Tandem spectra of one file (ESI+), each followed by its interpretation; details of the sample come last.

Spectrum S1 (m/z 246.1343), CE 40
strong (>30%): 86.097 [C5H12N+ (C6H8O5 lost)] 87.032 131.058 200.128 228.123 [C11H18NO4+ (H2O lost)] 246.134 [C11H20NO5+ precursor]
medium (5-30%): 84.082 [C5H10N+ (C6H10O5 lost)] 132.066 [C5H10NO3+ (C6H10O2 lost)] 182.118 [C10H16NO2+ (CH2O2 + H2O lost)] 218.138 [C10H20NO4+ (CO lost)]
Call: The ion is C11H20NO5+. (p = 1.00). Elutes at 99 s.

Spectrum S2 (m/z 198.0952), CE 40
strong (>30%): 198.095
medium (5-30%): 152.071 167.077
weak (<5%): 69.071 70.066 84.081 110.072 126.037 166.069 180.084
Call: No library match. No confident formula. Mass differences fit H2O to 180.084, CH4O to 166.069. Low-mass fragments fit 84.081 C5H10N+, 70.066 C4H8N+, 69.071 C5H9+. Commonly read as 84.081 (lysine or pipecolate immonium), 70.066 (proline immonium), though other structures fit. Elutes at 100 s.

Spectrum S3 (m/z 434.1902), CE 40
strong (>30%): 434.189 [C17H32N5O4S2+ precursor]
medium (5-30%): 70.066 [C4H8N+] 72.082 [C4H10N+] 84.081 [C5H10N+] 112.040 [C5H6NO2+] 112.112 [C7H14N+] 127.087 [C6H11N2O+] 159.059 [C6H11N2OS+] 169.097 [C8H13N2O2+] 201.069 [C8H13N2O2S+]
Call: Ion formula probably C17H32N5O4S2+. (p = 0.64). Elutes at 101 s.

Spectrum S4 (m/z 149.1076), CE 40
strong (>30%): 107.061 [C6H7N2+ (C3H6 lost)] 149.108 [C9H13N2+ precursor]
medium (5-30%): 65.039 [C5H5+ (C4H8N2 lost)] 94.066 [C6H8N+ (C3H5N lost)] 121.029 147.092
weak (<5%): 67.055 [C5H7+ (C4H6N2 lost)] 110.072 121.040 122.061
Call: Ion formula probably C9H13N2+. (p = 0.80) The spectrum may be mixed. Elutes at 102 s.

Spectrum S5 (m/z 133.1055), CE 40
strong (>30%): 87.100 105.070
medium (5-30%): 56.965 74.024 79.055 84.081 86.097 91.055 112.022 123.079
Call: The ion is C6H14NO2+. The selected precursor is its M+1 isotope peak. Elutes at 102 s.

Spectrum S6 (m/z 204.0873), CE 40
strong (>30%): 88.040 [C3H6NO2+ (C5H8O3 lost)] 158.118
medium (5-30%): 84.045 [C4H6NO+ (C4H8O4 lost)] 84.081 [C5H10N+ (C3H4O5 lost)] 86.061 [C4H8NO+ (C4H6O4 lost)] 98.097 [C6H12N+ (C2H2O5 lost)] 112.113 130.050 [C5H8NO3+ (C3H6O2 lost)] 140.107 144.102
Call: The ion is C8H14NO5+. (p = 1.00) The spectrum may be mixed. Elutes at 102 s.

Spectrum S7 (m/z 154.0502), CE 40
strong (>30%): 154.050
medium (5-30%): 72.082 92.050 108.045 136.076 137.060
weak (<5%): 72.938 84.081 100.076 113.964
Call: Ion formula probably C7H8NO3+. The spectrum may be mixed. Elutes at 103 s.

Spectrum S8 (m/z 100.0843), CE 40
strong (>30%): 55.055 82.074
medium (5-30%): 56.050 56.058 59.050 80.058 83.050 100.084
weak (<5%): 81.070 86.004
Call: Ion formula probably C6H11O+. The selected precursor is its M+1 isotope peak. The spectrum may be mixed. Elutes at 104 s.

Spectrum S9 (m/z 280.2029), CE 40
strong (>30%): 84.081 [C5H10N+ (C10H16N2O2 lost)] 151.123 [C9H15N2+ (C6H11NO2 lost)] 235.180 [C14H23N2O+ (CH3NO lost)] 280.203 [C15H26N3O2+ precursor]
medium (5-30%): 70.066 [C4H8N+] 86.097 [C5H12N+ (C10H14N2O2 lost)] 130.086 [C6H12NO2+ (C9H14N2 lost)] 219.186 [C14H23N2+ (CH3NO2 lost)] 262.130
weak (<5%): 266.999
Call: Ion formula probably C15H26N3O2+. (p = 0.61). Elutes at 104 s.

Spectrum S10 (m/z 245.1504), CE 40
strong (>30%): 86.097 [C5H12N+ (C6H9NO4 lost)] 132.065 [C5H10NO3+ (C6H11NO lost)]
medium (5-30%): 68.050 [C4H6N+ (C7H15NO4 lost)] 70.066 [C4H8N+ (C7H13NO4 lost)] 84.081 [C5H10N+ (C6H11NO4 lost)] 86.061 [C4H8NO+ (C7H13NO3 lost)] 200.128 [C10H18NO3+ (CH3NO lost)] 245.150 [C11H21N2O4+ precursor]
weak (<5%): 72.081 116.071
Call: [M+H]+ of C11H20N2O4; a weak lead is CC(C)CC(N)C(=O)N1CC(O)CC1C(=O)O or something close to it. (p = 0.70). Elutes at 104 s.
Structure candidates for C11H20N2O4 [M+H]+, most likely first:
- CC(C)CC(N)C(=O)N1CC(O)CC1C(=O)O, p=70%
- isoleucyl-hydroxyproline, CCC(C)C(N)C(=O)N1CC(O)CC1C(=O)O, p=13%
- not listed, p=17%

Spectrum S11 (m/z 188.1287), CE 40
strong (>30%): 142.123 [C8H16NO+ (CH2O2 lost)]
medium (5-30%): 69.071 [C5H9+ (C4H9NO3 lost)] 74.061 [C3H8NO+ (C6H10O2 lost)] 82.066 [C5H8N+ (C4H10O3 lost)] 84.081 [C5H10N+ (C4H8O3 lost)] 86.061 [C4H8NO+ (C5H10O2 lost)] 86.097 [C5H12N+ (C4H6O3 lost)] 100.076 [C5H10NO+ (C4H8O2 lost)]
weak (<5%): 70.066 [C4H8N+ (C5H10O3 lost)] 84.045 [C4H6NO+ (C5H12O2 lost)]
Call: Likely 4-methyl-2-(2-oxopropylamino)pentanoic acid, CC(=O)CNC(CC(C)C)C(=O)O or a close isomer (C9H17NO3, [M+H]+). (p = 0.75). Elutes at 105 s.
Structure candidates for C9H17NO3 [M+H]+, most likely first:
- 4-methyl-2-(2-oxopropylamino)pentanoic acid, CC(=O)CNC(CC(C)C)C(=O)O, p=75%
- CC(C)CC(NC(C)C=O)C(=O)O, p=6%
- not listed, p=19%

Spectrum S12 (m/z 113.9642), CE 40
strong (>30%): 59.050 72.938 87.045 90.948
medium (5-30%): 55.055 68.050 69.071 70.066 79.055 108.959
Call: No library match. No confident formula. The spectrum may be mixed. Elutes at 105 s.

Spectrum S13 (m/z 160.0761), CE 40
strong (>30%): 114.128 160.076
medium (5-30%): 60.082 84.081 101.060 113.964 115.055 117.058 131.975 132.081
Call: C10H10NO+; most likely C10H9NO as [M+H]+. No structure assigned. The spectrum may be mixed. Elutes at 106 s.

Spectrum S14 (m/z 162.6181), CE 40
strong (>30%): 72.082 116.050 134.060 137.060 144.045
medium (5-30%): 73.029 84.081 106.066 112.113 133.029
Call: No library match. No confident formula. The spectrum may be mixed. Elutes at 107 s.

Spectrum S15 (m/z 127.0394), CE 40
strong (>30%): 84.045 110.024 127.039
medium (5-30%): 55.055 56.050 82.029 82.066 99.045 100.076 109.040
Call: The ion is C6H7O3+. The spectrum may be mixed. Elutes at 108 s.

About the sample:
Sample origin: Mus musculus
MS platform: ABI Sciex 5600 TripleTOF
Sample metadata: treatment: ovariectomy plus saline injection; material: Feces; chromatography: Reversed phase; ACQUITY UPLC BEH C18 (100 x 2.1mm,1.7um); sample source: feces
Title: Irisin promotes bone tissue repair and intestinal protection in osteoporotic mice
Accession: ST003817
